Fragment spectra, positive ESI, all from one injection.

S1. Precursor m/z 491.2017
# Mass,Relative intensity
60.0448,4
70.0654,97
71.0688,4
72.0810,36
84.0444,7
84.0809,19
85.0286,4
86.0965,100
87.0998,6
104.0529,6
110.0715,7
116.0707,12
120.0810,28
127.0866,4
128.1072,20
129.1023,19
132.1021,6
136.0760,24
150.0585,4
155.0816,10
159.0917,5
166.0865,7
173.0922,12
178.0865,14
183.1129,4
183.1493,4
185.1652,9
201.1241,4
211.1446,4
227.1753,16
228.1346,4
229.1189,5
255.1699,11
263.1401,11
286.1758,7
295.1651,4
By mass alone: 173.0922 C7H13N2O3+, 159.0917 C10H11N2+, 155.0816 C7H11N2O2+, 136.0760 C8H10NO+, 132.1021 C6H14NO2+, 129.1023 C6H13N2O+, 128.1072 C7H14NO+, 120.0810 C8H10N+, 116.0707 C5H10NO2+, 110.0715 C5H8N3+, 86.0965 C5H12N+, 84.0809 C5H10N+, 84.0444 C4H6NO+, 72.0810 C4H10N+, 70.0654 C4H8N+. Commonly read as 136.0760 (tyrosine immonium), 120.0810 (phenylalanine immonium), 86.0965 (leucine or isoleucine immonium), though other structures fit. Formula candidates: C24H31N2O9+ (score 0.24, explains 94%). RT = 167 s

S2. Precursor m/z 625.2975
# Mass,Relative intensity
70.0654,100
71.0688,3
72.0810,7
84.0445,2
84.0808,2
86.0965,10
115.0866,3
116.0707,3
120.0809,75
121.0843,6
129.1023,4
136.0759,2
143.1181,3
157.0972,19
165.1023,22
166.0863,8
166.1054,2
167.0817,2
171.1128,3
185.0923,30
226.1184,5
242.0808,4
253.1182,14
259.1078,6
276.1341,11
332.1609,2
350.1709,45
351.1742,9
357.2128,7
Tentatively NC(=O)CCC(NC(=O)C(N)Cc1ccccc1)C(=O)N1CCCC1C(=O)NC(CO)C(=O)NC(Cc1ccccc1)C(=O)O or a related isomer (C31H40N6O8, [M+H]+). Estimated probability 0.61. RT = 167 s.
Fragment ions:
- 70.0654 = C4H8N+
- 72.0810 = C4H10N+
- 86.0965 = C5H12N+
- 120.0809 = C8H10N+
- 157.0972 = C7H13N2O2+
- 165.1023 = C9H13N2O+
- 166.0863 = C9H12NO2+
- 185.0923 = C8H13N2O3+
- 226.1184 = C10H16N3O3+
- 253.1182 = C12H17N2O4+
- 259.1078 = C14H15N2O3+
- 276.1341 = C14H18N3O3+
- 350.1709 = C17H24N3O5+
- 357.2128 = C16H29N4O5+
Candidates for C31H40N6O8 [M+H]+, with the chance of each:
- NC(=O)CCC(NC(=O)C(N)Cc1ccccc1)C(=O)N1CCCC1C(=O)NC(CO)C(=O)NC(Cc1ccccc1)C(=O)O, p=0.61
- none of these, p=0.39

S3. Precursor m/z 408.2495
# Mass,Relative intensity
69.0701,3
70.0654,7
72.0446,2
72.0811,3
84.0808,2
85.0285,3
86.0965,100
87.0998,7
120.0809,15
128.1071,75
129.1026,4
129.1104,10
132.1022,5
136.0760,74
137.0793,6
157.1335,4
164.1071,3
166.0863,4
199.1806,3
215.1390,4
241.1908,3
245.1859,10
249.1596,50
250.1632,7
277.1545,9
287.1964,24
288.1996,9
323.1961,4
Tentatively Tyr-Leu-Ile, CCC(C)C(NC(=O)C(CC(C)C)NC(=O)C(N)Cc1ccc(O)cc1)C(=O)O or a related isomer (C21H33N3O5, [M+H]+). Estimated probability 0.51. RT = 168 s.
Fragment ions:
- 70.0654 = C4H8N+
- 86.0965 = C5H12N+
- 120.0809 = C8H10N+
- 128.1071 = C7H14NO+
- 132.1022 = C6H14NO2+
- 136.0760 = C8H10NO+
- 166.0863 = C9H12NO2+
- 215.1390 = C10H19N2O3+ loss of C11H15NO2
- 245.1859 = C12H25N2O3+ loss of C9H9NO2
- 249.1596 = C14H21N2O2+ loss of C7H13NO3
- 277.1545 = C15H21N2O3+ loss of C6H13NO2
- 287.1964 = C14H27N2O4+ loss of C7H7NO
- 323.1961 = C17H27N2O4+ loss of C4H7NO

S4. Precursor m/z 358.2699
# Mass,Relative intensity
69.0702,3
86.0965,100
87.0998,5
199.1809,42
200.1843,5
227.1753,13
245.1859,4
Ion C18H36N3O4+, likely [M+H]+ of C18H35N3O4; structure open. Estimated probability 0.99. RT = 168 s.
Fragment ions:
- 86.0965 = C5H12N+
- 199.1809 = C11H23N2O+ loss of C7H13NO3
- 227.1753 = C12H23N2O2+ loss of C6H13NO2
Candidates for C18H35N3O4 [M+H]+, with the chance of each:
- Leu-leu-leu, CC(C)CC(N)C(=O)NC(CC(C)C)C(=O)NC(CC(C)C)C(=O)O, p=0.15
- Ile-Ile-Ile, CCC(C)C(N)C(=O)NC(C(=O)NC(C(=O)O)C(C)CC)C(C)CC, p=0.04
- none of these, p=0.81

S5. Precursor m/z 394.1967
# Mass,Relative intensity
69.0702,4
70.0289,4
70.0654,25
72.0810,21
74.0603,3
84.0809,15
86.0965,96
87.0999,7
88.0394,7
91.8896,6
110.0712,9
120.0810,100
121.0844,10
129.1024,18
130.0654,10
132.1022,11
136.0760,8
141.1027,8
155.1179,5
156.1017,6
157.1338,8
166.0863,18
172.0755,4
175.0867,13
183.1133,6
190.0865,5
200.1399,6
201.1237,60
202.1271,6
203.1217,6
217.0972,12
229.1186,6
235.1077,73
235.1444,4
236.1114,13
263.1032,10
Ion C19H28N3O6+, likely [M+H]+ of C19H27N3O6; structure open. Likely class: Polypeptides. Estimated probability 1.00. RT = 168 s.
Fragment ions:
- 70.0654 = C4H8N+
- 72.0810 = C4H10N+
- 84.0809 = C5H10N+
- 86.0965 = C5H12N+
- 88.0394 = C3H6NO2+
- 110.0712 = C5H8N3+
- 120.0810 = C8H10N+
- 129.1024 = C6H13N2O+
- 130.0654 = C9H8N+
- 132.1022 = C6H14NO2+
- 136.0760 = C8H10NO+
- 141.1027 = C7H13N2O+
- 155.1179 = C8H15N2O+
- 156.1017 = C8H14NO2+
- 157.1338 = C8H17N2O+
- 166.0863 = C9H12NO2+
- 172.0755 = C11H10NO+
- 175.0867 = C10H11N2O+
- 183.1133 = C9H15N2O2+
- 190.0865 = C11H12NO2+
- 200.1399 = C9H18N3O2+ loss of C10H10O4
- 201.1237 = C9H17N2O3+ loss of C10H11NO3
- 217.0972 = C12H13N2O2+ loss of C7H15NO4
- 229.1186 = C10H17N2O4+ loss of C9H11NO2
- 235.1077 = C12H15N2O3+ loss of C7H13NO3
- 235.1444 = C13H19N2O2+ loss of C6H9NO4
- 263.1032 = C13H15N2O4+ loss of C6H13NO2
Candidates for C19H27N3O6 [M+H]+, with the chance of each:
- Asp-Phe-Ile, CCC(C)C(NC(=O)C(Cc1ccccc1)NC(=O)C(N)CC(=O)O)C(=O)O, p=0.17
- Asp-Ile-Phe, CCC(C)C(NC(=O)C(N)CC(=O)O)C(=O)NC(Cc1ccccc1)C(=O)O, p=0.04
- none of these, p=0.79

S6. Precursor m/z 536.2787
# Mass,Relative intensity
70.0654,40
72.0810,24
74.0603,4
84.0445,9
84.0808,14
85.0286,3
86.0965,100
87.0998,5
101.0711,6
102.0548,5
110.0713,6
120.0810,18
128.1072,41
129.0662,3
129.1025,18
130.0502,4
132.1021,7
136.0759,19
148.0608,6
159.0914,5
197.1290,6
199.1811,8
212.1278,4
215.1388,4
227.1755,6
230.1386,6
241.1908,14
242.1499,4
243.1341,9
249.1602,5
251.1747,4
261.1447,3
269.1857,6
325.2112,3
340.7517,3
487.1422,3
By mass alone: 148.0608 C5H10NO4+, 136.0759 C8H10NO+, 132.1021 C6H14NO2+, 129.1025 C6H13N2O+, 128.1072 C7H14NO+, 120.0810 C8H10N+, 110.0713 C5H8N3+, 101.0711 C4H9N2O+, 86.0965 C5H12N+, 84.0808 C5H10N+, 84.0445 C4H6NO+, 72.0810 C4H10N+, 70.0654 C4H8N+. Commonly read as 136.0759 (tyrosine immonium), 120.0810 (phenylalanine immonium), 86.0965 (leucine or isoleucine immonium), though other structures fit. Formula candidates: C27H42N3O6S+ (score 0.41, explains 100%). RT = 169 s

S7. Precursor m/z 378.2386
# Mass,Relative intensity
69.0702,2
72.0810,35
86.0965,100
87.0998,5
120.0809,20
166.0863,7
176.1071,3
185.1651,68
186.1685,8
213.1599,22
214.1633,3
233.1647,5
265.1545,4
Tentatively Val-Ile-Phe, CCC(C)C(NC(=O)C(N)C(C)C)C(=O)NC(Cc1ccccc1)C(=O)O or a related isomer (C20H31N3O4, [M+H]+). Estimated probability 0.52. RT = 169 s.
Fragment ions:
- 72.0810 = C4H10N+
- 86.0965 = C5H12N+
- 120.0809 = C8H10N+
- 166.0863 = C9H12NO2+
- 185.1651 = C10H21N2O+ loss of C10H11NO3
- 213.1599 = C11H21N2O2+ loss of C9H11NO2
- 233.1647 = C14H21N2O+ loss of C6H11NO3
Candidates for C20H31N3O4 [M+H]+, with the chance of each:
- Val-Leu-Phe, CC(C)CC(NC(=O)C(N)C(C)C)C(=O)NC(Cc1ccccc1)C(=O)O, p=0.19
- Val-Ile-Phe, CCC(C)C(NC(=O)C(N)C(C)C)C(=O)NC(Cc1ccccc1)C(=O)O, p=0.08
- none of these, p=0.73

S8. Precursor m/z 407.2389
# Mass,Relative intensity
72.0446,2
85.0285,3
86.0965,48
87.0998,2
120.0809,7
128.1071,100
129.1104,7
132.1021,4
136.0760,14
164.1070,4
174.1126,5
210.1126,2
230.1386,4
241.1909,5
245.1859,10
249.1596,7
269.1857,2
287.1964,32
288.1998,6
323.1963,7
Mass differences fit C6H10O5 to 245.1859. Formula candidates: C18H35N2O8+ (score 0.54, explains 85%). Under C18H35N2O8+: assigned ions: 323.1963 C17H27N2O4+, 287.1964 C14H27N2O4+, 245.1859 C12H25N2O3+, 241.1909 C13H25N2O2+, 174.1126 C8H16NO3+, 136.0760 C8H10NO+, 128.1071 C7H14NO+, 120.0809 C8H10N+, 86.0965 C5H12N+. RT = 170 s

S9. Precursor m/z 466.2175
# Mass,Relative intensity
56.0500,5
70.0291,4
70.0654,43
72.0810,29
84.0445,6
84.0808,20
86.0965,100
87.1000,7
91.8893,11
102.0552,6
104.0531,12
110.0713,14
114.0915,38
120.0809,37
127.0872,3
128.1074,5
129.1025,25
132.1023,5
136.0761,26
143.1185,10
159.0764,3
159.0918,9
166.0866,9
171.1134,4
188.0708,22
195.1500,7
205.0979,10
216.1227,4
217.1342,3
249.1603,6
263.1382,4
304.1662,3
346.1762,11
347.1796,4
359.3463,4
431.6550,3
Tentative composition C22H32N3O8+. This spectrum alone may not be enough to confirm it. Estimated probability 0.52. RT = 170 s.
Fragment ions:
- 56.0500 = C3H6N+
- 70.0654 = C4H8N+
- 72.0810 = C4H10N+
- 84.0445 = C4H6NO+
- 84.0808 = C5H10N+
- 86.0965 = C5H12N+
- 102.0552 = C4H8NO2+
- 110.0713 = C5H8N3+
- 114.0915 = C6H12NO+
- 120.0809 = C8H10N+
- 128.1074 = C7H14NO+
- 129.1025 = C6H13N2O+
- 132.1023 = C6H14NO2+
- 136.0761 = C8H10NO+
- 143.1185 = C7H15N2O+
- 159.0918 = C10H11N2+
- 166.0866 = C9H12NO2+
- 171.1134 = C8H15N2O2+
- 188.0708 = C11H10NO2+
- 195.1500 = C11H19N2O+
- 205.0979 = C11H13N2O2+
- 249.1603 = C14H21N2O2+
- 346.1762 = C18H24N3O4+ loss of C4H8O4

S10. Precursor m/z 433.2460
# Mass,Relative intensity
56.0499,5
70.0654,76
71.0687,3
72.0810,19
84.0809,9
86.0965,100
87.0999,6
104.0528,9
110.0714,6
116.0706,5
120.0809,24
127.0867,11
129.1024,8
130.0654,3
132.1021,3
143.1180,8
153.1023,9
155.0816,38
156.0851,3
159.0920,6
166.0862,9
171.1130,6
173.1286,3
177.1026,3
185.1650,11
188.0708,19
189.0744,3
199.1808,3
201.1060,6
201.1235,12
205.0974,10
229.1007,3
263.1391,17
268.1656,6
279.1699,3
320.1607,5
Tentative composition C22H33N4O5+. Estimated probability 0.56. RT = 170 s.
Fragment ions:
- 56.0499 = C3H6N+
- 70.0654 = C4H8N+
- 72.0810 = C4H10N+
- 84.0809 = C5H10N+
- 86.0965 = C5H12N+
- 110.0714 = C5H8N3+
- 116.0706 = C5H10NO2+
- 120.0809 = C8H10N+
- 127.0867 = C6H11N2O+
- 129.1024 = C6H13N2O+
- 143.1180 = C7H15N2O+
- 153.1023 = C8H13N2O+
- 155.0816 = C7H11N2O2+
- 159.0920 = C10H11N2+
- 166.0862 = C9H12NO2+
- 171.1130 = C8H15N2O2+
- 185.1650 = C10H21N2O+
- 188.0708 = C11H10NO2+
- 201.1235 = C9H17N2O3+
- 205.0974 = C11H13N2O2+
- 263.1391 = C14H19N2O3+ loss of C8H14N2O2
- 268.1656 = C13H22N3O3+ loss of C9H11NO2
- 320.1607 = C16H22N3O4+ loss of C6H11NO

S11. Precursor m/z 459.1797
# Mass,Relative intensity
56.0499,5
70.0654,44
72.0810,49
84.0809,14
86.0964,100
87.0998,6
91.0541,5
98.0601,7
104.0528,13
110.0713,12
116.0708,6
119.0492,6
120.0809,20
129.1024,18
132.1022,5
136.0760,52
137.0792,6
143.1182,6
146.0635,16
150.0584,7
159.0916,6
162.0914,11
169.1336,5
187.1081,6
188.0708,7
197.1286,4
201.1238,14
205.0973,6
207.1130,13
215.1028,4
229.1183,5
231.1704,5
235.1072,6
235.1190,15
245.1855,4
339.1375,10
By mass alone: 169.1336 C9H17N2O+, 159.0916 C10H11N2+, 143.1182 C7H15N2O+, 136.0760 C8H10NO+, 132.1022 C6H14NO2+, 129.1024 C6H13N2O+, 120.0809 C8H10N+, 116.0708 C5H10NO2+, 110.0713 C5H8N3+, 98.0601 C5H8NO+, 86.0964 C5H12N+, 84.0809 C5H10N+, 72.0810 C4H10N+, 70.0654 C4H8N+, 56.0499 C3H6N+. Commonly read as 136.0760 (tyrosine immonium), 120.0809 (phenylalanine immonium), 86.0964 (leucine or isoleucine immonium), though other structures fit. Formula candidates: C20H31N2O8S+ (score 0.22, explains 88%). RT = 171 s

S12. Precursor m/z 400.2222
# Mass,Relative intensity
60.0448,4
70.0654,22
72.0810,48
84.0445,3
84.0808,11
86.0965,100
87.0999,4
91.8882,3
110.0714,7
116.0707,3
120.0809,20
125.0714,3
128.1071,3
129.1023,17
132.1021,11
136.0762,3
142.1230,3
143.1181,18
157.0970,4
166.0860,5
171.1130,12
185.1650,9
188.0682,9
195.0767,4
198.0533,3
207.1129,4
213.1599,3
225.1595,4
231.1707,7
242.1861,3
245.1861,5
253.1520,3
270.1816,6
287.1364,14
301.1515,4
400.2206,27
Ion C20H31N3NaO4+, likely [M+Na]+ of C20H31N3O4; structure open. A better scan would help confirm this. Estimated probability 0.75. RT = 172 s.
Fragment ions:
- 70.0654 = C4H8N+
- 72.0810 = C4H10N+
- 84.0808 = C5H10N+
- 86.0965 = C5H12N+
- 110.0714 = C5H8N3+
- 120.0809 = C8H10N+
- 129.1023 = C6H13N2O+
- 132.1021 = C6H14NO2+
- 143.1181 = C7H15N2O+
- 166.0860 = C9H12NO2+
- 171.1130 = C8H15N2O2+
- 185.1650 = C10H21N2O+
- 188.0682 = C9H11NNaO2+
- 231.1707 = C11H23N2O3+ loss of C9H8NNaO
- 245.1861 = C12H25N2O3+ loss of C8H6NNaO
- 270.1816 = C13H24N3O3+ loss of C7H7NaO
- 287.1364 = C14H20N2NaO3+ loss of C6H11NO
- 400.2206 = precursor

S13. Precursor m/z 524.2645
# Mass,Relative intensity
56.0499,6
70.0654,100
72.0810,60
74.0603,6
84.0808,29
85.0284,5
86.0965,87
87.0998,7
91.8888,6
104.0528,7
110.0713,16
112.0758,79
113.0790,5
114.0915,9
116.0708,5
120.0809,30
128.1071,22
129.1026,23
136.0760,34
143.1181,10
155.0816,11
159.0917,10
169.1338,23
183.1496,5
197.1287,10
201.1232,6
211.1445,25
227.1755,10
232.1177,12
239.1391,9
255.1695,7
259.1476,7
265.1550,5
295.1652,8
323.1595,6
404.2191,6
By mass alone: 169.1338 C9H17N2O+, 159.0917 C10H11N2+, 155.0816 C7H11N2O2+, 143.1181 C7H15N2O+, 136.0760 C8H10NO+, 129.1026 C6H13N2O+, 128.1071 C7H14NO+, 120.0809 C8H10N+, 116.0708 C5H10NO2+, 114.0915 C6H12NO+, 112.0758 C6H10NO+, 110.0713 C5H8N3+, 86.0965 C5H12N+, 85.0284 C4H5O2+, 84.0808 C5H10N+, 74.0603 C3H8NO+, 72.0810 C4H10N+, 70.0654 C4H8N+, 56.0499 C3H6N+. Commonly read as 136.0760 (tyrosine immonium), 120.0809 (phenylalanine immonium), 110.0713 (histidine immonium), though other structures fit. RT = 172 s

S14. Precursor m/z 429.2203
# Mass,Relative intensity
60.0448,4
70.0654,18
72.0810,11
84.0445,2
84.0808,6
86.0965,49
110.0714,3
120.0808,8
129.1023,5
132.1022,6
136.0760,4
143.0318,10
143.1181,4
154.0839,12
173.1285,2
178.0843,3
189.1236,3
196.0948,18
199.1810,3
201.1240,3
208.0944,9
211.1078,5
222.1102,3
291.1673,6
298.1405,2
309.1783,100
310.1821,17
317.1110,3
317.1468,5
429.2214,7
By mass alone: 132.1022 C6H14NO2+, 129.1023 C6H13N2O+, 120.0808 C8H10N+, 86.0965 C5H12N+, 84.0808 C5H10N+, 72.0810 C4H10N+, 70.0654 C4H8N+. Commonly read as 86.0965 (leucine or isoleucine immonium), 70.0654 (proline immonium), though other structures fit. Formula candidates: C19H30N6NaO4+ (score 0.27, explains 94%). RT = 172 s

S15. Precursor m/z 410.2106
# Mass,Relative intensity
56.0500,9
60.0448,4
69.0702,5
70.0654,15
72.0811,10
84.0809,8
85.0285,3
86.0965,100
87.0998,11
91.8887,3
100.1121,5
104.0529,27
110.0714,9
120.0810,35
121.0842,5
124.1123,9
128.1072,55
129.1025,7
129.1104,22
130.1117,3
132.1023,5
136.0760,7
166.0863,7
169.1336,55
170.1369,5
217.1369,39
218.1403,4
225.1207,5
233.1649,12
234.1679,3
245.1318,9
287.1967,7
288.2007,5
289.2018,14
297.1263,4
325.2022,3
Tentatively Leu-Met-Phe, CSCCC(NC(=O)C(N)CC(C)C)C(=O)NC(Cc1ccccc1)C(=O)O or a related isomer (C20H31N3O4S, [M+H]+). Likely class: Polypeptides. Estimated probability 0.52. RT = 174 s.
Fragment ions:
- 56.0500 = C3H6N+
- 69.0702 = C5H9+
- 70.0654 = C4H8N+
- 72.0811 = C4H10N+
- 84.0809 = C5H10N+
- 86.0965 = C5H12N+
- 100.1121 = C6H14N+
- 104.0529 = C4H10NS+
- 110.0714 = C5H8N3+
- 120.0810 = C8H10N+
- 124.1123 = C8H14N+
- 128.1072 = C7H14NO+
- 129.1025 = C6H13N2O+
- 132.1023 = C6H14NO2+
- 136.0760 = C8H10NO+
- 166.0863 = C9H12NO2+
- 169.1336 = C9H17N2O+
- 217.1369 = C10H21N2OS+ loss of C10H11NO3
- 233.1649 = C14H21N2O+ loss of C6H11NO3S
- 287.1967 = C14H27N2O4+ loss of C6H5NS
- 297.1263 = C14H21N2O3S+ loss of C6H11NO

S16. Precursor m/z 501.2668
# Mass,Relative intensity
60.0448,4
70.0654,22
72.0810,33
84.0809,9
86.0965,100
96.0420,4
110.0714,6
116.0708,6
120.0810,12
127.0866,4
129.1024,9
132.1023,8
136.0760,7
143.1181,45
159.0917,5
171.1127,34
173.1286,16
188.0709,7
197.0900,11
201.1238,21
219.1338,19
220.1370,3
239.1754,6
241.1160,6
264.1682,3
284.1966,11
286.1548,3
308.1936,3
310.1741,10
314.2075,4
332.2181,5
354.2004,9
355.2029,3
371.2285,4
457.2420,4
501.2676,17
Tentative composition C24H38N4NaO6+. This ion alone may not settle the call. Estimated probability 0.70. RT = 175 s.
Fragment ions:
- 70.0654 = C4H8N+
- 72.0810 = C4H10N+
- 84.0809 = C5H10N+
- 86.0965 = C5H12N+
- 110.0714 = C5H8N3+
- 116.0708 = C5H10NO2+
- 120.0810 = C8H10N+
- 127.0866 = C6H11N2O+
- 129.1024 = C6H13N2O+
- 132.1023 = C6H14NO2+
- 136.0760 = C8H10NO+
- 143.1181 = C7H15N2O+
- 159.0917 = C10H11N2+
- 171.1127 = C8H15N2O2+
- 173.1286 = C8H17N2O2+
- 188.0709 = C11H10NO2+
- 197.0900 = C7H14N2NaO3+
- 201.1238 = C9H17N2O3+
- 219.1338 = C9H19N2O4+
- 239.1754 = C13H23N2O2+
- 241.1160 = C9H18N2NaO4+
- 284.1966 = C14H26N3O3+
- 310.1741 = C13H25N3NaO4+ loss of C11H13NO2
- 332.2181 = C15H30N3O5+ loss of C9H8NNaO
- 354.2004 = C15H29N3NaO5+ loss of C9H9NO
- 371.2285 = C17H31N4O5+ loss of C7H7NaO
- 457.2420 = C22H34N4NaO5+ loss of C2H4O
- 501.2676 = precursor

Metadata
Sample origin: Clostridium sordelli
MS platform: Q Exactive
Preparation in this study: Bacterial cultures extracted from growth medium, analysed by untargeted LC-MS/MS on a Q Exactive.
Sample metadata: time: 0 h; treatment: no bile acids (control); material: bacterial culture; strain: G001950115 | Paraclostridium sordellii A032
Study: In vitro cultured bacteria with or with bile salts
